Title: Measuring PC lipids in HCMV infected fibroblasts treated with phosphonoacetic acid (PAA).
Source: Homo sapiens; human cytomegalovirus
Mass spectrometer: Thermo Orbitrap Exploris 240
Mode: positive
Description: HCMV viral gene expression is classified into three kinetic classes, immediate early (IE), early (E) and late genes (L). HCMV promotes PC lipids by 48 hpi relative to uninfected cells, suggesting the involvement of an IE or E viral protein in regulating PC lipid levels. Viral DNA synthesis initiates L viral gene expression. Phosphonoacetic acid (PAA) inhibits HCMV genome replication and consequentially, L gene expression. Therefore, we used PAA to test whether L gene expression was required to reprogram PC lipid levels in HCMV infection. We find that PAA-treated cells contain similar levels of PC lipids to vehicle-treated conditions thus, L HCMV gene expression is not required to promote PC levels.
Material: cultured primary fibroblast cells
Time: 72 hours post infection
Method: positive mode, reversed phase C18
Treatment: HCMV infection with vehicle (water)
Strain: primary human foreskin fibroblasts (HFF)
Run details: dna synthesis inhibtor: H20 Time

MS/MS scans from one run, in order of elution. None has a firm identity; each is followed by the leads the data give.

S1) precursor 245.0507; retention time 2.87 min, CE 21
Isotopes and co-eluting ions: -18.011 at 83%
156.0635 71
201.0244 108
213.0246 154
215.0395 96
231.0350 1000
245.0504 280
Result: Precursor loses CH4O to 213.0246. Formula candidates: C10H14ClN2OS+, score 0.23.

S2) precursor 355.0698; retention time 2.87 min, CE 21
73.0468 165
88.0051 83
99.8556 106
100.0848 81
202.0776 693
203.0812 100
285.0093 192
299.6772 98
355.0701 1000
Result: Likely siloxane background ion. A better scan would help confirm this. Estimated probability 0.93.

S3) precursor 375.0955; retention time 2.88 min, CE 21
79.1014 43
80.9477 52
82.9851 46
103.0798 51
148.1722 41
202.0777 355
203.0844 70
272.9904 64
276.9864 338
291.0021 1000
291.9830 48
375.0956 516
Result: Formula candidates: C20H24BrO2+, score 0.38.

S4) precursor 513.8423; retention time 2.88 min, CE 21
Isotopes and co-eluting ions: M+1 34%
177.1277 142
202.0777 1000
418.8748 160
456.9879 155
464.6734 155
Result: Likely inorganic or metal-containing ion. A better scan would help confirm this. Estimated probability 0.78.

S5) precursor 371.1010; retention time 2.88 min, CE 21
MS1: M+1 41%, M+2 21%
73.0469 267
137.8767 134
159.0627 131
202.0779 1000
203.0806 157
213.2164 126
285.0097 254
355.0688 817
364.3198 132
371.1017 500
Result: Likely siloxane background ion. A better scan would help confirm this. Estimated probability 0.93.

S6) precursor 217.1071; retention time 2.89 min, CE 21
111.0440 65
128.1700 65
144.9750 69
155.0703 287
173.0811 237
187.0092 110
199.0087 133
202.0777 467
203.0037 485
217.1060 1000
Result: Tentative composition C10H17O5+. The call may need more than this one scan. The spectrum may be mixed.

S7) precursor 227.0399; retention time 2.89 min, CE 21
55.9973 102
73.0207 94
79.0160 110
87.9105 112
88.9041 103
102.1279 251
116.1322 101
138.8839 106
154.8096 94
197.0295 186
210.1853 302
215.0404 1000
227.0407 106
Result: Unknown. The spectrum may be mixed.

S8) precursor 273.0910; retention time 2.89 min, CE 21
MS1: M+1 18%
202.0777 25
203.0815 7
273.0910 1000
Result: Tentative composition C19H13O2+. Estimated probability 0.81.
Annotated peaks: 202.0777: C16H10+• | 273.0910: C19H13O2+ precursor

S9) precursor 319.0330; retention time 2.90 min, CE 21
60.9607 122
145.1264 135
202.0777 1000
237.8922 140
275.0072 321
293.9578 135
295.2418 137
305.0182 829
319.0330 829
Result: Formula candidates: C17H10ClF2O2+, score 0.21.

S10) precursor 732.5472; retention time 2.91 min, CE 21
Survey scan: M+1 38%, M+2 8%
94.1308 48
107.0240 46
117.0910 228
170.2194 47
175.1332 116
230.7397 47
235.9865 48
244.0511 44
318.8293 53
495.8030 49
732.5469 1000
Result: Ion formula C36H78NO13+; adduct and structure open. A better scan would help confirm this.

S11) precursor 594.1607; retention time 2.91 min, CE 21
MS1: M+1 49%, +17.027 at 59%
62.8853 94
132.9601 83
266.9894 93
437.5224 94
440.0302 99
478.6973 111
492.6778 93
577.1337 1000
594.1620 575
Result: Tentative composition C30H28NO12+. A better scan would help confirm this. Estimated probability 0.70.
Annotated peaks: 577.1337: C30H25O12+ (loss of NH3) | 594.1620: C30H28NO12+ precursor

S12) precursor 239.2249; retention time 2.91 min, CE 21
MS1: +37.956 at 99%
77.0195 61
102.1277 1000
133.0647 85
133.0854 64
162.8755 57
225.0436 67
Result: Unknown.

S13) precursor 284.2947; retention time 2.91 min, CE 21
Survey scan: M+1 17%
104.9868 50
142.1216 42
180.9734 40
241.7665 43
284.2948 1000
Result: Tentative composition C18H38NO+.

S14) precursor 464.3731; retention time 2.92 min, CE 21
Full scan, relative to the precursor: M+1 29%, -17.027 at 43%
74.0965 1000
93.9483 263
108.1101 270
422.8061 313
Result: Tentative composition C28H50NO4+. Estimated probability 0.57.
Annotated peaks: 74.0965: C4H12N+

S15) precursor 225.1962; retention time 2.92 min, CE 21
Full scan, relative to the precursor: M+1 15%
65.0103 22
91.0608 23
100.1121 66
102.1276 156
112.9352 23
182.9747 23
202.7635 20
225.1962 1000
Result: Tentatively Dicyclohexylurea, O=C(NC1CCCCC1)NC1CCCCC1 (C13H24N2O, [M+H]+). Estimated probability 0.56.
Annotated peaks: 100.1121: C6H14N+ | 102.1276: C6H16N+ | 225.1962: C13H25N2O+ precursor
Structure candidates for C13H24N2O [M+H]+, most likely first: Dicyclohexylurea, O=C(NC1CCCCC1)NC1CCCCC1: 56% | other: 44%

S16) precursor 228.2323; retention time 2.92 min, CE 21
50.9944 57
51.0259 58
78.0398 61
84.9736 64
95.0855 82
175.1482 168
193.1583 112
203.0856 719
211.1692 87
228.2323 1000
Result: Tentative composition C14H30NO+. A better scan would help confirm this. The spectrum may be mixed.

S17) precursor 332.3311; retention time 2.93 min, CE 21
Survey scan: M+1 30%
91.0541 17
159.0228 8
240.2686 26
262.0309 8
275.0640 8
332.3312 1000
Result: Likely Benzyl-dimethyl-tetradecylammonium, CCCCCCCCCCCCCC[N+](C)(C)Cc1ccccc1 or a close isomer (C23H42N, [M]+). Likely class: Benzene and substituted derivatives. Estimated probability 0.90.
Annotated peaks: 91.0541: C7H7+ | 240.2686: C16H34N+ (loss of C7H8) | 332.3312: C23H42N+ precursor
Structure candidates, most likely first: Benzyl-dimethyl-tetradecylammonium, CCCCCCCCCCCCCC[N+](C)(C)Cc1ccccc1 as [M]+: 48% | N-benzyl-14-methylpentadecan-1-amine, CC(C)CCCCCCCCCCCCCNCc1ccccc1 as [M+H]+: 8% | N-benzylhexadecan-1-amine, CCCCCCCCCCCCCCCCNCc1ccccc1 as [M+H]+: 6% | other: 38%

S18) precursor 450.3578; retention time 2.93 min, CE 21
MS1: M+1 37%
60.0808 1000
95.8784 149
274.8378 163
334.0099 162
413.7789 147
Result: Tentative composition C27H48NO4+. Estimated probability 0.74.
Annotated peaks: 60.0808: C3H10N+

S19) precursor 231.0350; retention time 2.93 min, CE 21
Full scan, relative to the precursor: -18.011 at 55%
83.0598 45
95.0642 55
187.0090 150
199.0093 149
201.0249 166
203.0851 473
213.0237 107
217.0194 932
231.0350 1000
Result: Precursor loses H2O to 213.0237, CH2O to 201.0249, CH4O to 199.0093.

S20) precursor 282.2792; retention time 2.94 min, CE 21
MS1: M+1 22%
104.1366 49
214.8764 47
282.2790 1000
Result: Ion formula C18H36NO+; adduct and structure open. A better scan would help confirm this.

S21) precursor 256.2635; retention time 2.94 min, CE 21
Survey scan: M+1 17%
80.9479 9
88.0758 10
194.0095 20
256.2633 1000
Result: Tentative composition C16H34NO+.

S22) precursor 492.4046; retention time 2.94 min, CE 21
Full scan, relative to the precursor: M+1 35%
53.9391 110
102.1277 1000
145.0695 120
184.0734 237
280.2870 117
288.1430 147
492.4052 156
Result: Tentative composition C30H54NO4+. A better scan would help confirm this. Estimated probability 0.87.
Annotated peaks: 102.1277: C6H16N+ | 184.0734: C9H12O4+• | 492.4052: C30H54NO4+ precursor

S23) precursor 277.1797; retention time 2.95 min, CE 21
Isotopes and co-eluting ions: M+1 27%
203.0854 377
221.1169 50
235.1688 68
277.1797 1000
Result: Tentative composition C17H25O3+.

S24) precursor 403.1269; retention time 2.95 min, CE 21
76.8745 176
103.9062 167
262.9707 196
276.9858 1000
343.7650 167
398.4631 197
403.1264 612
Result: Formula candidates: C14H27O11S+, score 0.33.

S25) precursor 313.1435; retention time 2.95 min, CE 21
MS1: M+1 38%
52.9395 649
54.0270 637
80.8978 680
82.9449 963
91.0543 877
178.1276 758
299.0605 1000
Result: Tentative composition C19H21O4+. A better scan would help confirm this. Some main peaks are unassigned, so the spectrum may be mixed.
